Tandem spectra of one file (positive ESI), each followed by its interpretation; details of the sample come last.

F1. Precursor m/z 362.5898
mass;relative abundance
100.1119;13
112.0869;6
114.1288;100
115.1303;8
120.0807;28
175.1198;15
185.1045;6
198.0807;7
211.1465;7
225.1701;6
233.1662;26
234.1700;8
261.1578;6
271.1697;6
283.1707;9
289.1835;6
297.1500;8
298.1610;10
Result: Small ions: 120.0807 C8H10N+, 114.1288 C7H16N+, 112.0869 C5H10N3+, 100.1119 C6H14N+. Often a marker: 120.0807 (phenylalanine immonium); isomers are possible. Observed at 232 s.

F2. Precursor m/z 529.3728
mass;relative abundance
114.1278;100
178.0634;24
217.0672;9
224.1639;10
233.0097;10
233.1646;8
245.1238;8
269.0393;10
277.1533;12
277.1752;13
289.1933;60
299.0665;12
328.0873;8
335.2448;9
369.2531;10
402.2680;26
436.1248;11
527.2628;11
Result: Small ions: 114.1278 C7H16N+. Observed at 234 s.

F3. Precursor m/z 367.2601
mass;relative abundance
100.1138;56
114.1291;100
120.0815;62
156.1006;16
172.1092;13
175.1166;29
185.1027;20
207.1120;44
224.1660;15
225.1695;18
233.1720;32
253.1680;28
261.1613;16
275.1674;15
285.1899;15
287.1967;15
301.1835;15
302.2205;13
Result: Small ions: 120.0815 C8H10N+. Often a marker: 120.0815 (phenylalanine immonium); isomers are possible. Observed at 238 s.

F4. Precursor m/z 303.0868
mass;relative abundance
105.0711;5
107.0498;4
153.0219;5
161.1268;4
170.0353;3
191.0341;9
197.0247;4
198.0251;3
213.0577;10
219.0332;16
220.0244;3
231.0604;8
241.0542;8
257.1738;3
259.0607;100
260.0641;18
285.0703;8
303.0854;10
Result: Ion formula probably C16H15O6+. This scan alone may not settle the call. Observed at 248 s.
Annotated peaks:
  105.0711 = C8H9+
  191.0341 = C10H7O4+
  259.0607 = C14H11O5+
  303.0854 = C16H15O6+ precursor

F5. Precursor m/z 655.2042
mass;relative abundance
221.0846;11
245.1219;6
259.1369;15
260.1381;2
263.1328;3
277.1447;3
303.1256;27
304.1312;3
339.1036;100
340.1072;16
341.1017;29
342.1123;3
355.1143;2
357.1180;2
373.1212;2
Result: Tentatively Heptelidic acid chlorohydrin, CC(C)C1CCC(O)(CCl)C2C(=O)OCC(C(=O)O)=CC12 (C15H21ClO5, [2M+Na]+). Class: Prenol lipids. Another ion of the same compound would help confirm this. Observed at 257 s.
Annotated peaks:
  303.1256 = C14H26Cl2NaO+
  339.1036 = C23H15O3+

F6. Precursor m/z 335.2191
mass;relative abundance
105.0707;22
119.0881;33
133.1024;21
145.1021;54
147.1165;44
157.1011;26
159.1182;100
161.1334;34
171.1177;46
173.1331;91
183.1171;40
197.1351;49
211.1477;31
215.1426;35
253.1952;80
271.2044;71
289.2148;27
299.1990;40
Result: Likely formula C20H30O4 ([M+H]+, ion C20H31O4+). Observed at 271 s.
Annotated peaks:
  105.0707 = C8H9+
  133.1024 = C10H13+
  145.1021 = C11H13+
  147.1165 = C11H15+
  157.1011 = C12H13+
  161.1334 = C12H17+
  171.1177 = C13H15+
  173.1331 = C13H17+
  183.1171 = C14H15+
  215.1426 = C15H19O+
  253.1952 = C19H25+

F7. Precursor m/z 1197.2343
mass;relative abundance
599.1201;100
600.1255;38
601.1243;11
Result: Ion formula probably C64H45O24+. Another ion of the same compound would help confirm this. Much of the strong signal is not assigned to this ion. Observed at 290 s.

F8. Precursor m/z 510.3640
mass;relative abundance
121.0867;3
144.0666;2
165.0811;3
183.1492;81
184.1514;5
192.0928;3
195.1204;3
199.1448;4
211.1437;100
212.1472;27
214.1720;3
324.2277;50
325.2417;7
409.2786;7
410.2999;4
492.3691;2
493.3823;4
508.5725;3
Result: Ion formula probably C26H48N5O5+. Observed at 335 s.
Annotated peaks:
  183.1492 = C10H19N2O+
  211.1437 = C11H19N2O2+
  324.2277 = C17H30N3O3+
  410.2999 = C22H40N3O4+

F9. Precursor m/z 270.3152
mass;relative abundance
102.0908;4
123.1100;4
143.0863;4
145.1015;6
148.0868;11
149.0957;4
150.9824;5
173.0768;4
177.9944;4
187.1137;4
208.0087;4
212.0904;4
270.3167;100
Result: Ion formula probably C18H40N+. Observed at 404 s.

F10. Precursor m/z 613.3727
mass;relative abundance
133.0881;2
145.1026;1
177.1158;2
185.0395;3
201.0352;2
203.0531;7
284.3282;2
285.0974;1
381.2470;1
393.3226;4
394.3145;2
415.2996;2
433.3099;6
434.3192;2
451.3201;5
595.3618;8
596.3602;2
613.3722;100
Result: Precursor loses C6H10O5 to 451.3201, C6H12O6 to 433.3099. Observed at 417 s.

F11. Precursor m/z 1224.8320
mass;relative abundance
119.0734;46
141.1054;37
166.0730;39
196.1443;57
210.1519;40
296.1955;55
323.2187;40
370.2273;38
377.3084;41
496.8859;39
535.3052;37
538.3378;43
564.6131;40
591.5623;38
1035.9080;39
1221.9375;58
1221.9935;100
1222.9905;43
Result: Likely formula C62H111N11O12 ([M+Na]+, ion C62H111N11NaO12+). Class: Peptidomimetics. Observed at 429 s.
Annotated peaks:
  119.0734 = C8H9N+•
  166.0730 = C6H8N5O+
  196.1443 = C10H18N3O+
Structure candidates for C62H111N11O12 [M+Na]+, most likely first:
  0.08 Isocyclosporin A, CC=CCC(C)C1OC(=O)C(C(C)C)N(C)C(=O)C(CC(C)C)N(C)C(=O)C(CC(C)C)N(C)C(=O)C(C)NC(=O)C(C)NC(=O)C(CC(C)C)N(C)C(=O)C(C(C)C)NC(=O)C(CC(C)C)N(C)C(=O)CN(C)C(=O)C(CC)NC(=O)C1NC
  0.06 CC=CCC(C)C(O)C1C(=O)NC(CC)C(=O)N(C)CC(=O)N(C)C(C(C)CC)C(=O)NC(C(C)C)C(=O)N(C)C(CC(C)C)C(=O)NC(C)C(=O)NC(C)C(=O)N(C)C(CC(C)C)C(=O)N(C)C(CC(C)C)C(=O)N(C)C(C(C)C)C(=O)N1C
  0.86 something else

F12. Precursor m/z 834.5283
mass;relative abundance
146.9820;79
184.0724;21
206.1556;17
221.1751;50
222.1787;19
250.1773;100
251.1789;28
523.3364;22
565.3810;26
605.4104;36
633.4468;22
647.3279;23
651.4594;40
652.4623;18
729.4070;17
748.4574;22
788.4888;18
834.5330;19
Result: Precursor loses C2H6O to 788.4888. Observed at 462 s.

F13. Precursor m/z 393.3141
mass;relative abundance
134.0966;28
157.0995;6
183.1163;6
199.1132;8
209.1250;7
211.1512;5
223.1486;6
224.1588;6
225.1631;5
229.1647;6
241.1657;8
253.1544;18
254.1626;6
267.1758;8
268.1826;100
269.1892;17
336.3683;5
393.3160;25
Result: Ion formula probably C28H41O+. Class: Steroids and steroid derivatives. Observed at 541 s.
Annotated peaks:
  183.1163 = C14H15+
  199.1132 = C14H15O+
  223.1486 = C17H19+
  225.1631 = C17H21+
  267.1758 = C19H23O+
  268.1826 = C19H24O+•
  269.1892 = C19H25O+
  393.3160 = C28H41O+ precursor
Structure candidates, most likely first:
  0.22 1alpha,25-dihydroxyvitamin D2, C=C1C(=CC=C2CCCC3(C)C2CCC3C(C)C=CC(C)C(C)(C)O)CC(O)CC1O as [M+H-2H2O]+
  0.07 ergosta-7,9(11),22-trien-3beta,5beta,6beta-triol, CC(C)C(C)C=CC(C)C1CCC2C3=CC(O)C4(O)CC(O)CCC4(C)C3=CCC21C as [M+H-2H2O]+
  0.05 C=C(C=CC(C)C1CCC2C3=CC=C4CCCCC4(C)C3CCC21C)C(C)C=O as [M+H]+
  0.66 something else

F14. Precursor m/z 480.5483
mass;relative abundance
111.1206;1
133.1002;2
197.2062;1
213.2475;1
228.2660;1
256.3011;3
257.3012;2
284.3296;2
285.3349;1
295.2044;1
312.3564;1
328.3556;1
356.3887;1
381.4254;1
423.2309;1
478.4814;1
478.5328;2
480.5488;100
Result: Ion formula probably C33H70N+. Observed at 559 s.

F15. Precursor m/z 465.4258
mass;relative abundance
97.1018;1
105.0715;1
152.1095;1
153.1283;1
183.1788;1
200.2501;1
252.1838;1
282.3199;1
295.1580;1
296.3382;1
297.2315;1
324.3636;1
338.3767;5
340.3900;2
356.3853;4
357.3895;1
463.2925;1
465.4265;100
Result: Small ions: 153.1283 C10H17O+, 97.1018 C7H13+. Observed at 598 s.

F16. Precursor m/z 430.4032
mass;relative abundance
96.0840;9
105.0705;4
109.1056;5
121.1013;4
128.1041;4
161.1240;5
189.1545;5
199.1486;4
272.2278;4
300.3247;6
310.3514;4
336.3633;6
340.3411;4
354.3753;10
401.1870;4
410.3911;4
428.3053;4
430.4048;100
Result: Ion formula probably C29H52NO+. Observed at 602 s.

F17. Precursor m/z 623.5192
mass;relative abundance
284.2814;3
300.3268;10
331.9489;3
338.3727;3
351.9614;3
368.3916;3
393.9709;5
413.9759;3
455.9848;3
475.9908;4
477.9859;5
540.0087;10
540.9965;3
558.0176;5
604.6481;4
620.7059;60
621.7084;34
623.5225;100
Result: Reads as inorganic or metal-containing ion. This scan alone may not settle the call. Observed at 628 s.

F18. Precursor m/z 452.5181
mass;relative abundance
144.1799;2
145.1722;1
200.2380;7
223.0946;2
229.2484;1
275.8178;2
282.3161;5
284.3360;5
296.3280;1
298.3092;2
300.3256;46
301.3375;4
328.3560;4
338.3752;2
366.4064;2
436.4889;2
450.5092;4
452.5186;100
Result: Ion formula probably C31H66N+. Observed at 722 s.

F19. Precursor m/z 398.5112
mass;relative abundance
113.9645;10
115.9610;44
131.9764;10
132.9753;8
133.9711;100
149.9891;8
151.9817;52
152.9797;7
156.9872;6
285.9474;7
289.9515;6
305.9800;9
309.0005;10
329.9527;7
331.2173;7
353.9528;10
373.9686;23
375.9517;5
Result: Reads as inorganic or metal-containing ion. Observed at 777 s.

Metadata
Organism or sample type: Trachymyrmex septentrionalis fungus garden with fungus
Acquired on: maXis
Sample: extract: dichloromethane-methanol 2:1; material: fungus garden; strain: JKS1884; method: C18 reverse phase, ESI positive, maXis Q-TOF
Data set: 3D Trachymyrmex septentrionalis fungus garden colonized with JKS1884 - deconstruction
